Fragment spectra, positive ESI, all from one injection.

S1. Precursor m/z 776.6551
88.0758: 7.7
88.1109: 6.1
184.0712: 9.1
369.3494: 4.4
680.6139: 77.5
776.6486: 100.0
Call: Best ion formula, uncertain: C44H91NO7P+. A better scan would help confirm this. tR 552 s.

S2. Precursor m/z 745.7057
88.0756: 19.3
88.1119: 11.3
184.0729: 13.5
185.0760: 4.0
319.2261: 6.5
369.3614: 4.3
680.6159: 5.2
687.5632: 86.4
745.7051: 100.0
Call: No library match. No formula scored well. Small ions: 88.1119 C5H14N+, 88.0756 C4H10NO+. tR 555 s.

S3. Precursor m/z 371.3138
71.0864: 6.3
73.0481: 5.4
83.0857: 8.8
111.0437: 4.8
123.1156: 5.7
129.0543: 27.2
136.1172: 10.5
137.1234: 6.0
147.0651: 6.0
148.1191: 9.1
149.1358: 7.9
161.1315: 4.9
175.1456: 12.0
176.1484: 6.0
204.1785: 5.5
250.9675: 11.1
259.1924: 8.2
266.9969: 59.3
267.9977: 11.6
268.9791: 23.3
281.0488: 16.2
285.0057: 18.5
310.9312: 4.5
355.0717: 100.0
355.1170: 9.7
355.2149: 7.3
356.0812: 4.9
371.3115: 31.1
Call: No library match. No formula scored well. Small ions: 83.0857 C6H11+, 71.0864 C5H11+. tR 587 s.

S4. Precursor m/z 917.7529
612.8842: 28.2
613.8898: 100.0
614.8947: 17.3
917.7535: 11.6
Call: Best ion formula, uncertain: C58H102NaO6+. This ion alone may not settle the call. Some main peaks are unassigned, so the spectrum may be mixed. tR 622 s.

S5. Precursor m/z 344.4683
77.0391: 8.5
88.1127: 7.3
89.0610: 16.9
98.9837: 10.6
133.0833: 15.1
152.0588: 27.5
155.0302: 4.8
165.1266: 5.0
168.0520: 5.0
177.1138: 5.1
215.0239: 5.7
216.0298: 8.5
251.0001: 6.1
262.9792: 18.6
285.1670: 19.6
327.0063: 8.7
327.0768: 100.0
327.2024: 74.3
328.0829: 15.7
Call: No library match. No formula scored well. Small ions: 89.0610 C4H9O2+, 88.1127 C5H14N+. tR 627 s.

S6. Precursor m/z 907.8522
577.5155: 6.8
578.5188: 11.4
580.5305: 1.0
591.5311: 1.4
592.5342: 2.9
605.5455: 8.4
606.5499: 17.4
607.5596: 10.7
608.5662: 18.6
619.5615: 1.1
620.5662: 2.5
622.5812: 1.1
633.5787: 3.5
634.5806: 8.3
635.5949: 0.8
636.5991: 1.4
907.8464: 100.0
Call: Best ion formula, uncertain: C57H112NO6+. Likely class: Glycerolipids. The selected precursor is its M+1 isotope peak. (p = 0.85). tR 655 s.

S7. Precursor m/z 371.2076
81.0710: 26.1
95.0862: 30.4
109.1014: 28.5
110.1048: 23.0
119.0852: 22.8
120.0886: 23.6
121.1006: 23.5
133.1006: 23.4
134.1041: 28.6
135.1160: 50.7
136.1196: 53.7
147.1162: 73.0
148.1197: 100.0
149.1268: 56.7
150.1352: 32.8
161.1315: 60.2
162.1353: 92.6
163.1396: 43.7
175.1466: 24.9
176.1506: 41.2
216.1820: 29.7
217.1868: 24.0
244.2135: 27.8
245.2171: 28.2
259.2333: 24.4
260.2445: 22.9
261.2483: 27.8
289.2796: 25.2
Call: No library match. No formula scored well. Small ions: 149.1268 C6H17N2O2+, 109.1014 C8H13+, 95.0862 C7H11+, 81.0710 C6H9+. tR 656 s.

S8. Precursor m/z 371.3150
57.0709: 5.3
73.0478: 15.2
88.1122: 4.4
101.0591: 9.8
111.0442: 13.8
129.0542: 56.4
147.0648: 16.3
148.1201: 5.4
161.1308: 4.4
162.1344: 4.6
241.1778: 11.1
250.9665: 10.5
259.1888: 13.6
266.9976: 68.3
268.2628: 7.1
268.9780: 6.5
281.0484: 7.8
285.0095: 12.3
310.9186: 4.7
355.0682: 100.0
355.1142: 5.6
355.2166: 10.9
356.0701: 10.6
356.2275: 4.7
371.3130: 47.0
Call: Ion formula C22H43O4+; adduct and structure open. tR 721 s.

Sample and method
Run type: pooled QC
Title: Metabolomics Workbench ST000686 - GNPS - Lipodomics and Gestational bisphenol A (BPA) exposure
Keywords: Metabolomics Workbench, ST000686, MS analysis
